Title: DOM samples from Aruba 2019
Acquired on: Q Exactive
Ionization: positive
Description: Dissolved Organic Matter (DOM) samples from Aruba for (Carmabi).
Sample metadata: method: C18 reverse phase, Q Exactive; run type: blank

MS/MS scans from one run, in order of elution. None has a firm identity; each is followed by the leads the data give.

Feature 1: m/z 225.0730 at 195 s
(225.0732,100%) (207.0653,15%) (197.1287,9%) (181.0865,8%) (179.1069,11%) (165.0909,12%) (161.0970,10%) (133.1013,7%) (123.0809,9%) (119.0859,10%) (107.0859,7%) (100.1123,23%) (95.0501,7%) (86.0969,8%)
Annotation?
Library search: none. No formula scored well. Fragments with one fitting formula: 123.0809 C8H11O+.

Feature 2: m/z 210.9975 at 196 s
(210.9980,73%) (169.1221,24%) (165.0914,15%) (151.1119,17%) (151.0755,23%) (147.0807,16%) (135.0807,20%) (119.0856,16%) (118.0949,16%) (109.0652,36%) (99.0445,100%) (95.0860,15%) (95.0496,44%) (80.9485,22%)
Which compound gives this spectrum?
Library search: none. No formula scored well.

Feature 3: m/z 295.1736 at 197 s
(295.1744,79%) [precursor] (236.1369,100%) [C10H19N3NaO2+ loss of C2H5NO] (235.1414,19%) [C11H20N2NaO2+ loss of CH4N2O] (227.0279,3%) (193.1313,16%) [C9H18N2NaO+] (145.0494,6%) (99.0446,3%)
What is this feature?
Ion formula probably C12H24N4NaO3+. Estimated probability 0.70.

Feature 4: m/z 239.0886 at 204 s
(239.0889,100%) [precursor] (234.0643,5%) (194.1468,7%) (193.1427,3%) (193.1225,4%) (193.0850,5%) (179.1064,3%) (167.0310,5%) [C6H8NaO4+ loss of C4H8O] (151.0753,3%) [C9H11O2+ loss of CH5NaO3] (133.0856,10%) [C6H13O3+] (118.0945,6%) (117.0912,5%) [C6H13O2+] (95.0495,4%) [C6H7O+] (89.0602,19%) [C4H9O2+]
What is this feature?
Likely formula C10H16O5 ([M+Na]+, ion C10H16NaO5+). Another ion of the same compound would help confirm this. Estimated probability 0.82.

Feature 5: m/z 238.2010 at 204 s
(238.2016,9%) [precursor] (220.1334,4%) (203.1276,3%) (193.1435,100%) [C9H21O4+ loss of C2H7N] (192.1015,3%) (175.1329,7%) [C9H19O3+ loss of C2H9NO] (135.1018,3%) (129.0910,5%) [C7H13O2+] (117.0913,94%) [C6H13O2+] (115.0758,6%) [C6H11O2+] (99.0809,4%) [C6H11O+] (97.0652,3%) (87.0446,4%) (83.0862,5%) [C6H11+]
Identity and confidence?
Ion formula probably C11H28NO4+. Likely class: Organooxygen compounds. Estimated probability 0.67.
Chance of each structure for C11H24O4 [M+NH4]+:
0.13 1-[1-(1-ethoxypropan-2-yloxy)propan-2-yloxy]propan-2-ol, CCOCC(C)OCC(C)OCC(C)O
0.05 3-[3-(3-ethoxypropoxy)propoxy]propan-1-ol, CCOCCCOCCCOCCCO
0.82 none of these

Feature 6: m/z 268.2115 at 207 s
(268.2127,11%) [precursor] (251.1494,22%) (223.1540,73%) [C10H23O5+ loss of C2H7N] (177.1124,17%) (175.0966,28%) (165.1124,9%) [C7H17O4+] (147.1014,39%) [C7H15O3+] (133.0859,49%) [C6H13O3+] (131.0703,66%) [C6H11O3+] (117.0548,10%) [C5H9O3+] (103.0759,42%) [C5H11O2+] (99.0443,14%) [C5H7O2+] (89.0603,100%) [C4H9O2+] (87.0446,83%) [C4H7O2+]
What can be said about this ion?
Likely formula C12H26O5 ([M+NH4]+, ion C12H30NO5+). Estimated probability 0.81.

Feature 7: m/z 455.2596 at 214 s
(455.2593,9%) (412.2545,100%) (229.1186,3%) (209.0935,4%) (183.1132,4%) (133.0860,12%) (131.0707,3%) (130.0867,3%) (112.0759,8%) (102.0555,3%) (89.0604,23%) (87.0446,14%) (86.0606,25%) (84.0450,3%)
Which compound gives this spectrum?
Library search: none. Ranked ion formulas (unconfirmed): C19H39N2O10+ (79% of fragment height). Neutral losses: HNCO to 412.2545. Fragments with one fitting formula: 133.0860 C6H13O3+, 112.0759 C6H10NO+, 87.0446 C4H7O2+, 86.0606 C4H8NO+.

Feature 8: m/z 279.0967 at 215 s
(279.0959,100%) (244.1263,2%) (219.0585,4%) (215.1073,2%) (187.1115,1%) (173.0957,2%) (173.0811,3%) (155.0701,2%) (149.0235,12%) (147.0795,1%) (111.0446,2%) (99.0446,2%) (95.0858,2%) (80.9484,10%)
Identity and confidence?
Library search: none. No formula scored well. Fragments with one fitting formula: 173.0811 C8H13O4+, 155.0701 C8H11O3+, 111.0446 C6H7O2+, 99.0446 C5H7O2+, 95.0858 C7H11+.

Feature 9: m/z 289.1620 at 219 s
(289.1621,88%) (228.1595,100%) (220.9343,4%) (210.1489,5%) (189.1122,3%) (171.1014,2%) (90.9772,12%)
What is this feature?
Composition C12H26NaO6+; not identified further. Another ion of the same compound would help confirm this. Much of the strong signal is not assigned to this ion.

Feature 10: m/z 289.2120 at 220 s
(289.2079,12%) (228.1595,100%) [C12H22NO3+ loss of C2H7NO] (220.9344,11%) (210.1486,4%) [C12H20NO2+ loss of C2H9NO2] (173.0446,3%) (155.0338,4%) [C7H7O4+] (90.9772,23%) (89.0601,2%) (83.0498,5%) [C5H7O+]
What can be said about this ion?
Ion formula probably C14H29N2O4+. Another ion of the same compound would help confirm this. Estimated probability 0.57.

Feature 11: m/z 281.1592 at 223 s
(263.1278,9%) (223.0946,30%) (221.1164,8%) (217.1228,7%) (203.0701,7%) (161.0960,8%) [C11H13O+] (117.0548,9%) [C5H9O3+] (107.0859,7%) [C8H11+] (103.0395,35%) [C4H7O3+] (102.0551,15%) (99.0447,9%) [C5H7O2+] (89.0604,17%) [C4H9O2+] (87.0446,100%) [C4H7O2+] (82.9456,14%)
Annotation?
Ion formula probably C12H25O7+. The call may need more than this one scan. Estimated probability 0.80.
Chance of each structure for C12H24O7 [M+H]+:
0.34 COCCOCCOCCOCCOCC(=O)OC
0.03 COCCOCCOCCOCCOC(=O)COC
0.63 none of these

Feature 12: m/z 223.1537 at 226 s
(205.0856,3%) (177.1285,2%) (177.0547,3%) (163.1119,4%) (163.0754,3%) (149.0234,13%) (147.1011,5%) [C7H15O3+ loss of C3H8O2] (135.0805,2%) (123.0809,2%) (103.0757,100%) [C5H11O2+] (89.0603,5%) [C4H9O2+]
Annotation?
[M+H]+ of C10H22O5; a weak lead is Tetraglyme, COCCOCCOCCOCCOC or something close to it. Likely class: Organooxygen compounds. Estimated probability 0.54.
Chance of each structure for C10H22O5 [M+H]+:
0.29 Tetraglyme, COCCOCCOCCOCCOC
0.71 none of these

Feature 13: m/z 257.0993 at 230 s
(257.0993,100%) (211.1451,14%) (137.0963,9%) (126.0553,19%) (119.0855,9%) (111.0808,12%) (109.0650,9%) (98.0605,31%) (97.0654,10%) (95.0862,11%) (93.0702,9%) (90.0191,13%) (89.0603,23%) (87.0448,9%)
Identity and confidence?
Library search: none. No formula scored well. Fragments with one fitting formula: 126.0553 C6H8NO2+, 119.0855 C9H11+, 111.0808 C7H11O+, 97.0654 C6H9O+, 93.0702 C7H9+, 89.0603 C4H9O2+. Often a marker: 89.0603 (polyethylene glycol unit); isomers are possible.

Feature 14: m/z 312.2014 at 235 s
(312.2015,40%) [precursor] (295.1751,8%) [C13H27O7+ loss of NH3] (219.1227,5%) [C10H19O5+ loss of C3H11NO2] (209.1383,8%) [C9H21O5+] (207.1228,5%) [C9H19O5+] (177.1122,10%) [C8H17O4+] (175.0966,25%) (133.0860,54%) [C6H13O3+] (131.0704,35%) [C6H11O3+] (121.0863,4%) (107.0707,7%) [C4H11O3+] (103.0758,12%) [C5H11O2+] (89.0603,82%) [C4H9O2+] (87.0446,100%) [C4H7O2+]
Which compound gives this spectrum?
Likely formula C13H26O7 ([M+NH4]+, ion C13H30NO7+). Estimated probability 0.80.
Chance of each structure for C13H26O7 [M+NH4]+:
0.29 COCCOCCOCCOCCOCCC(=O)OC
0.04 OCCOCCOCCOCCOCCOCC1CO1
0.04 COCCOCCOCCOCCOCCOCC=O
0.63 none of these

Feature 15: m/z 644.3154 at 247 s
(564.3611,13%) (547.3325,38%) [C24H51O13+ loss of H3NO3S] (389.2294,2%) (323.3334,2%) (283.1752,4%) (244.8174,2%) (221.1382,3%) (177.1122,19%) [C8H17O4+] (175.0965,4%) (133.0860,67%) [C6H13O3+] (131.0706,4%) (89.0602,100%) [C4H9O2+] (87.0445,12%) [C4H7O2+]
What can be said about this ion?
[M+NH4]+ of C24H50O16S; best candidate, uncertain: O=S(=O)(O)OCCOCCOCCOCCOCCOCCOCCOCCOCCOCCOCCOCCO. Estimated probability 0.64.
Chance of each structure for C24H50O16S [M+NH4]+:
0.64 O=S(=O)(O)OCCOCCOCCOCCOCCOCCOCCOCCOCCOCCOCCOCCO
0.36 none of these

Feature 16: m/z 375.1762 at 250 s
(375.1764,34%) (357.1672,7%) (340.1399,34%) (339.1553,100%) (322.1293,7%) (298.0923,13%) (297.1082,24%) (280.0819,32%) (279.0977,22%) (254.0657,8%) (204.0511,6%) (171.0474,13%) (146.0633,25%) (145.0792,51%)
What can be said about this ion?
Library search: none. No formula scored well. Neutral losses: H2O + NH3 to 340.1399, 2 H2O to 339.1553.

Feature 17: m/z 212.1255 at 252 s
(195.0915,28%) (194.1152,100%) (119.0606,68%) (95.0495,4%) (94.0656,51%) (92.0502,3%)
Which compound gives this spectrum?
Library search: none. No formula scored well. Neutral losses: H2O to 194.1152.

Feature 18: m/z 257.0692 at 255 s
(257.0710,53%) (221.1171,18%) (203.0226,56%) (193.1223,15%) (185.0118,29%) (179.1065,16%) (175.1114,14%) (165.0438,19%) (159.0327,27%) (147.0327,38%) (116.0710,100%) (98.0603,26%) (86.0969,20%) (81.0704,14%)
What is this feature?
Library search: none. No formula scored well. Fragments with one fitting formula: 116.0710 C5H10NO2+, 98.0603 C5H8NO+, 86.0969 C5H12N+, 81.0704 C6H9+. Often a marker: 86.0969 (leucine or isoleucine immonium); isomers are possible.

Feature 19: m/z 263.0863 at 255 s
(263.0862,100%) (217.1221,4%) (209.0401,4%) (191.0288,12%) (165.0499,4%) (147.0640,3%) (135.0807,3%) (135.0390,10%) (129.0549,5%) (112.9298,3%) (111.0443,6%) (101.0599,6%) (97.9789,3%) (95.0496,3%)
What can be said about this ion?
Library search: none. No formula scored well. Fragments with one fitting formula: 135.0807 C9H11O+, 129.0549 C6H9O3+, 111.0443 C6H7O2+, 101.0599 C5H9O2+, 95.0496 C6H7O+.

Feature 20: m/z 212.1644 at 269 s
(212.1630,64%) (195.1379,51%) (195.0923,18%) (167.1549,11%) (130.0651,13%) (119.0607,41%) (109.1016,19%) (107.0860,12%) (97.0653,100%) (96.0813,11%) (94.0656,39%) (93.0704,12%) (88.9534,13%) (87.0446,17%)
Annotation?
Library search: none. No formula scored well. Neutral losses: NH3 to 195.1379. Fragments with one fitting formula: 167.1549 C10H19N2+, 109.1016 C8H13+, 107.0860 C8H11+, 97.0653 C6H9O+, 96.0813 C6H10N+, 94.0656 C6H8N+, 93.0704 C7H9+, 87.0446 C4H7O2+.

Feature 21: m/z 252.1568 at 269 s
(252.1576,100%) [precursor] (247.0490,9%) (234.1488,4%) (234.1145,3%) (229.0382,7%) (206.1175,4%) (176.1373,7%) (175.1329,4%) [C9H19O3+ loss of C3H4NNa] (118.0946,37%) (117.0912,42%) [C6H13O2+] (107.0861,10%) [C8H11+] (97.0652,4%) [C6H9O+] (80.9486,3%) (79.0548,5%) [C6H7+]
What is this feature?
Likely Icaridin, CCC(C)OC(=O)N1CCCCC1CCO (C12H23NO3, [M+Na]+). Likely class: Piperidines. Another ion of the same compound would help confirm this. Estimated probability 0.74.

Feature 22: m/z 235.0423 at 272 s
(235.0423,100%) [precursor] (218.1103,22%) (218.0396,94%) [C12H10O2S+•] (217.0316,2%) (201.0367,2%) (185.0601,2%) (174.0843,8%) (173.0810,3%) (156.0737,7%) (155.0704,2%) (141.0005,17%) [C6H5O2S+ loss of C6H6O] (125.0056,3%) (112.0478,3%) (111.0446,2%)
Best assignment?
Likely formula C12H10O3S ([M+H]+, ion C12H11O3S+). Estimated probability 0.86.
Chance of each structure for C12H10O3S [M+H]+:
0.18 4-(4-hydroxyphenyl)sulfinylphenol, O=S(c1ccc(O)cc1)c1ccc(O)cc1
0.82 none of these

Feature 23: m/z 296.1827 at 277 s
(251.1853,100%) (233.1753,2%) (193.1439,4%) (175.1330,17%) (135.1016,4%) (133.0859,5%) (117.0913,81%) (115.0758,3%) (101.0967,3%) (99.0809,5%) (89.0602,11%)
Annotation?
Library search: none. Ranked ion formulas (unconfirmed): C14H27NNaO4+ (100% of fragment height). Fragments with one fitting formula: 117.0913 C6H13O2+, 89.0602 C4H9O2+.

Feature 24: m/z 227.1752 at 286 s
(227.1755,50%) [precursor] (209.1657,17%) [C12H21N2O+ loss of H2O] (199.1803,31%) [C11H23N2O+ loss of CO] (182.1540,18%) [C11H20NO+ loss of CH3NO] (137.1325,100%) [C10H17+ loss of C2H6N2O2] (125.0962,13%) [C8H13O+] (123.0805,10%) [C8H11O+] (121.1013,7%) [C9H13+] (109.1015,9%) [C8H13+] (100.1125,17%) [C6H14N+] (97.1017,7%) [C7H13+] (95.0859,19%) [C7H11+] (90.9771,39%) (81.0705,17%) [C6H9+]
Which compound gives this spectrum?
Ion formula probably C12H23N2O2+. Estimated probability 0.83.

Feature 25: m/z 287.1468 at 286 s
(287.1466,100%) [precursor] (269.1385,11%) (251.1283,2%) (245.0630,9%) (229.1071,2%) (215.1254,24%) [C9H20NaO4+ loss of C3H4O2] (211.0966,15%) (193.0862,6%) (175.0752,2%) (165.0911,5%) [C10H13O2+] (163.0753,19%) [C10H11O2+] (149.0600,3%) [C9H9O2+] (147.0805,2%) [C10H11O+] (135.0805,5%) [C9H11O+]
What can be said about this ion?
Ion formula probably C12H24NaO6+. Another ion of the same compound would help confirm this. Estimated probability 0.67.

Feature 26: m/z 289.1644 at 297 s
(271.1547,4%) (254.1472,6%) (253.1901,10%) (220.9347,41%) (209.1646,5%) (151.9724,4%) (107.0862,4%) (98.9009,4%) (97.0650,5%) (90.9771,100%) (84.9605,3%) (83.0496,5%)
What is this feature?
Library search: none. No formula scored well. Fragments with one fitting formula: 97.0650 C6H9O+, 83.0496 C5H7O+.

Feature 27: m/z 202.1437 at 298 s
(184.1333,100%) [C10H18NO2+ loss of H2O] (170.1177,18%) [C9H16NO2+ loss of CH4O] (167.1068,15%) [C10H15O2+ loss of H2O + NH3] (166.1221,13%) [C10H16NO+ loss of 2 H2O] (156.1383,13%) [C9H18NO+ loss of CH2O2] (149.0962,15%) [C10H13O+ loss of 2 H2O + NH3] (139.1118,30%) [C9H15O+ loss of CH5NO2] (138.1277,25%) [C9H16N+ loss of CH2O2 + H2O] (138.0995,25%) (121.1015,41%) [C9H13+ loss of CH7NO3] (120.0892,25%) (97.1017,8%) [C7H13+] (93.0704,13%) [C7H9+] (81.0705,11%) [C6H9+]
What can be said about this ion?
[M+H]+ of C10H19NO3; best candidate, uncertain: 10-amino-10-oxodecanoic acid, NC(=O)CCCCCCCCC(=O)O. Likely class: Fatty Acyls. Estimated probability 0.59.
Chance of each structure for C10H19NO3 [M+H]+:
0.59 10-amino-10-oxodecanoic acid, NC(=O)CCCCCCCCC(=O)O
0.08 8-amino-3,6-dimethyl-8-oxooctanoic acid, CC(CCC(C)CC(=O)O)CC(N)=O
0.33 none of these

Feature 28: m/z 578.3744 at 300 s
(561.3551,6%) (501.6723,3%) (177.1126,11%) [C8H17O4+] (161.1172,3%) (147.1016,32%) [C7H15O3+] (133.0860,66%) [C6H13O3+] (131.0697,3%) (117.0913,3%) (104.8535,3%) (103.0758,100%) [C5H11O2+] (89.0602,81%) [C4H9O2+] (87.0447,12%) [C4H7O2+] (79.0536,3%)
Identity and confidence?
Likely COCCOCCOCCOCCOCCOCCOCCOCCOCCOCCOCCOCCO (C25H52O13, [M+NH4]+). Likely class: Organooxygen compounds. Estimated probability 0.70.
Chance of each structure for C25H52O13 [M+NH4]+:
0.70 COCCOCCOCCOCCOCCOCCOCCOCCOCCOCCOCCOCCO
0.30 none of these

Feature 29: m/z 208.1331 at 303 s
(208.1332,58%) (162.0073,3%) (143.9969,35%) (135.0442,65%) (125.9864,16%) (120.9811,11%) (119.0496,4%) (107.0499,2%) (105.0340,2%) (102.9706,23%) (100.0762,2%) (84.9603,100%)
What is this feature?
Composition C12H18NO2+; not identified further. Much of the strong signal is not assigned to this ion.
